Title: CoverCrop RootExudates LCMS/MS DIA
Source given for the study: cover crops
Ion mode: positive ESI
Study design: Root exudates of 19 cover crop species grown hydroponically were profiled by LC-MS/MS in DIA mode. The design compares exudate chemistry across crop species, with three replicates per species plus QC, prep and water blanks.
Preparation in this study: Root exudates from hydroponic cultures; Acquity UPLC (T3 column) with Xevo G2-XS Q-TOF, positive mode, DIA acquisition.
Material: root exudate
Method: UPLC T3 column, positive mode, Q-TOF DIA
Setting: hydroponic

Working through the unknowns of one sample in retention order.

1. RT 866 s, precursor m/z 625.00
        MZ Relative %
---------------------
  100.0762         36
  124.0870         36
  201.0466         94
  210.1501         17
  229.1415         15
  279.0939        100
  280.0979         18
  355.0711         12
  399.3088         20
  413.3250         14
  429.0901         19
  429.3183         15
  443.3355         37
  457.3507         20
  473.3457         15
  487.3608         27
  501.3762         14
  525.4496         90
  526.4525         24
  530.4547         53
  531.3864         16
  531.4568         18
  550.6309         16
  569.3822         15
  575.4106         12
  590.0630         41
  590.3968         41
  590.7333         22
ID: Reads as siloxane background ion. A better scan would help confirm this. Estimated probability 0.93.

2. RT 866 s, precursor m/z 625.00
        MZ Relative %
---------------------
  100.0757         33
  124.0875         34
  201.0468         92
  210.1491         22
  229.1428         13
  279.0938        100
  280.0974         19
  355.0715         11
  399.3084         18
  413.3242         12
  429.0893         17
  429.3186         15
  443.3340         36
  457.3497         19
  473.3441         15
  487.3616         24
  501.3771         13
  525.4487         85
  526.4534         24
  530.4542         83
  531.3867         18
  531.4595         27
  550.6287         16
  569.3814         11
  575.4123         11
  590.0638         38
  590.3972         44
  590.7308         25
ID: Reads as siloxane background ion. A better scan would help confirm this. Estimated probability 0.93.

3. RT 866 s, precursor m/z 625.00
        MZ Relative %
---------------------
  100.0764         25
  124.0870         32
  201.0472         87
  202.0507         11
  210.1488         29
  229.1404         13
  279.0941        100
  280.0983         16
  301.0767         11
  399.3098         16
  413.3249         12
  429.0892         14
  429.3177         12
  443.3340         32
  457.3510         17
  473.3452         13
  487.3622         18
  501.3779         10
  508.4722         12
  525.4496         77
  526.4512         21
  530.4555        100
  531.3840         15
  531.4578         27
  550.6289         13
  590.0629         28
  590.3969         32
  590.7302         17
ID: Reads as siloxane background ion. A better scan would help confirm this. Estimated probability 0.93.

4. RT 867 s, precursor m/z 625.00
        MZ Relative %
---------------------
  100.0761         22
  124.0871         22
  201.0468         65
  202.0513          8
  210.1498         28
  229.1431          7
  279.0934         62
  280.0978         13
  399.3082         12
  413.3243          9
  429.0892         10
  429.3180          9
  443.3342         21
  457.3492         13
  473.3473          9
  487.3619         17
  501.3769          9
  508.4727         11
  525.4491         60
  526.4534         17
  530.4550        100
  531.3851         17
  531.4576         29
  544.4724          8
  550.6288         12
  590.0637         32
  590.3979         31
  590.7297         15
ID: Reads as siloxane background ion. A better scan would help confirm this. Estimated probability 0.93.

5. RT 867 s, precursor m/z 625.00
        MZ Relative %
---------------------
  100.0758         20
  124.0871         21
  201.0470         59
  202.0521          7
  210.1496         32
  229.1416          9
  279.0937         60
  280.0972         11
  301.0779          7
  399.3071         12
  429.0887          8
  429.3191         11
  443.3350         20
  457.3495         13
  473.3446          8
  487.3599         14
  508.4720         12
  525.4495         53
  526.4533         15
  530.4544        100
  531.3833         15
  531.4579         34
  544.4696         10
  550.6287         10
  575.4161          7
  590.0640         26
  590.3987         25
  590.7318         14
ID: Reads as siloxane background ion. A better scan would help confirm this. Estimated probability 0.93.

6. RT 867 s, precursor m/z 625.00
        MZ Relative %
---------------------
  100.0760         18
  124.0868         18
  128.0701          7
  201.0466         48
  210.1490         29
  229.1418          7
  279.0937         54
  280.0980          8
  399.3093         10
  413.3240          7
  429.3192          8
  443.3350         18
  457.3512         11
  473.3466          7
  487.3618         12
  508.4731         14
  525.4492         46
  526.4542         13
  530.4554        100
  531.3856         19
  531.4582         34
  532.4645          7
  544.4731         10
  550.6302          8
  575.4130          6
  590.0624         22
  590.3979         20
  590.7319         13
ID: Reads as siloxane background ion. A better scan would help confirm this. Estimated probability 0.93.

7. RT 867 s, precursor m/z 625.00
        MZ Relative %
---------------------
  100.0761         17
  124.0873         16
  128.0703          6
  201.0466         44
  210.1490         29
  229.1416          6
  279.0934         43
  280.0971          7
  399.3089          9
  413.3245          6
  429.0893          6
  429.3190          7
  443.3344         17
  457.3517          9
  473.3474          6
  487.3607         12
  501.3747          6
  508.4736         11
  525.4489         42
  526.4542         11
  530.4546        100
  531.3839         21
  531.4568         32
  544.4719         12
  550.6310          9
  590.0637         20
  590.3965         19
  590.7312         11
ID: Reads as siloxane background ion. A better scan would help confirm this. Estimated probability 0.93.

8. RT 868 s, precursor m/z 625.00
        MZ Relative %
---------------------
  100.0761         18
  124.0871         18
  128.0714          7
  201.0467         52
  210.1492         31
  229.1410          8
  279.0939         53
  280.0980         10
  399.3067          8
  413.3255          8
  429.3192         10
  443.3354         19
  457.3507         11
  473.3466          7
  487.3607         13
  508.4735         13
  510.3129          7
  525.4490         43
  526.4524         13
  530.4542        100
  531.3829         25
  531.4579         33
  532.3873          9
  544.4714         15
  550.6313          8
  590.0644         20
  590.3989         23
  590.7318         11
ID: Reads as siloxane background ion. A better scan would help confirm this. Estimated probability 0.93.

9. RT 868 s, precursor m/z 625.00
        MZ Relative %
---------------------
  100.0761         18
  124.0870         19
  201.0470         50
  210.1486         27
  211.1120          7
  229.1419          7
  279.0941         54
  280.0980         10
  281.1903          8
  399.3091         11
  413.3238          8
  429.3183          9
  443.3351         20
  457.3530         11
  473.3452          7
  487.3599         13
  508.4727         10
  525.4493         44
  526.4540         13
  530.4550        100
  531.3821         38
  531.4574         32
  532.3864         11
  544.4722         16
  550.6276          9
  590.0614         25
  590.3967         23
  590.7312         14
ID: Reads as siloxane background ion. A better scan would help confirm this. Estimated probability 0.93.

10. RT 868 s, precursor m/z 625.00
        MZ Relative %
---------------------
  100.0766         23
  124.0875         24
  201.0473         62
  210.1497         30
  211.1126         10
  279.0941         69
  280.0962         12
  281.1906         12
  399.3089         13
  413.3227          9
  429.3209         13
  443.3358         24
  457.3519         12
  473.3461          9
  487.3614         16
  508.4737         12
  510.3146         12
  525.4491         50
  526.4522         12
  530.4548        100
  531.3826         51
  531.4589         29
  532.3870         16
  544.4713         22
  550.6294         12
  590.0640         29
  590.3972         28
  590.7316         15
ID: Reads as siloxane background ion. A better scan would help confirm this. Estimated probability 0.93.

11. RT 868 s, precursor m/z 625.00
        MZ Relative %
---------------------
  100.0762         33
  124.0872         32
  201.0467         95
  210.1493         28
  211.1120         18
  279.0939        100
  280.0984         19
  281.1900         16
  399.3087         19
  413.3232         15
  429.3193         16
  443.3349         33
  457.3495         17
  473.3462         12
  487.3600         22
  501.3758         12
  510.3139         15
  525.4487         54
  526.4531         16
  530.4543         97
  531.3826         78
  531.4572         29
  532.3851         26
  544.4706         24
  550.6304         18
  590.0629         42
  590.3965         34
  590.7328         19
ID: Reads as siloxane background ion. A better scan would help confirm this. Estimated probability 0.93.

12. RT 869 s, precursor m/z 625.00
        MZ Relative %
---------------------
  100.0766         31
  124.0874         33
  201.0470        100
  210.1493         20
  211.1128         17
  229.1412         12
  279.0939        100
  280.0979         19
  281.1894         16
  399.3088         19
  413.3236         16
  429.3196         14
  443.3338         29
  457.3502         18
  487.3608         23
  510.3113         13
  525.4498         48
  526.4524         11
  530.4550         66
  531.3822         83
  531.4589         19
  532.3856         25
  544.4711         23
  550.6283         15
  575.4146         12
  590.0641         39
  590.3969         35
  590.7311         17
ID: Reads as siloxane background ion. A better scan would help confirm this. Estimated probability 0.93.

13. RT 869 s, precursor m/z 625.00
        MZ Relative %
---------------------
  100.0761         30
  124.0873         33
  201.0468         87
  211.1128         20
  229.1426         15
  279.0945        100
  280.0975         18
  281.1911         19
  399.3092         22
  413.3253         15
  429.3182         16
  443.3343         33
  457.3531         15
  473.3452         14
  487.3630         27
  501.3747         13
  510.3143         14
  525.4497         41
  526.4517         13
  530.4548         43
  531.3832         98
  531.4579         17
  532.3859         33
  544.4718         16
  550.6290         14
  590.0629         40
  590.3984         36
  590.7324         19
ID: Reads as siloxane background ion. A better scan would help confirm this. Estimated probability 0.93.

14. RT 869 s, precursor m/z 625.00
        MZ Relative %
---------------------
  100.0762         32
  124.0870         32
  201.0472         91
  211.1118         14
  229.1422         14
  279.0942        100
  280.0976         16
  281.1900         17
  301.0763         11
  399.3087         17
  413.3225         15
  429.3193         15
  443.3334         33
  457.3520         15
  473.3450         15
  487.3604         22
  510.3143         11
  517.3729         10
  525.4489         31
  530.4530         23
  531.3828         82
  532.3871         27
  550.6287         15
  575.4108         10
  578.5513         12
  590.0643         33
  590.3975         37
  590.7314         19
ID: Reads as siloxane background ion. A better scan would help confirm this. Estimated probability 0.93.

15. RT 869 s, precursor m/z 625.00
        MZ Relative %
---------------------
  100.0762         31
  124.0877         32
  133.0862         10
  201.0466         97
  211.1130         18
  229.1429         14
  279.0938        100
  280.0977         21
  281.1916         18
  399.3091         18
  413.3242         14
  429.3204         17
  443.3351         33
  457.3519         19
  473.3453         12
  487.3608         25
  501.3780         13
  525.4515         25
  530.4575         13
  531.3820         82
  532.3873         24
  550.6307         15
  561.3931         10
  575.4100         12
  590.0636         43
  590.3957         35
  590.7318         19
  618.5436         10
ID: Reads as siloxane background ion. A better scan would help confirm this. Estimated probability 0.93.
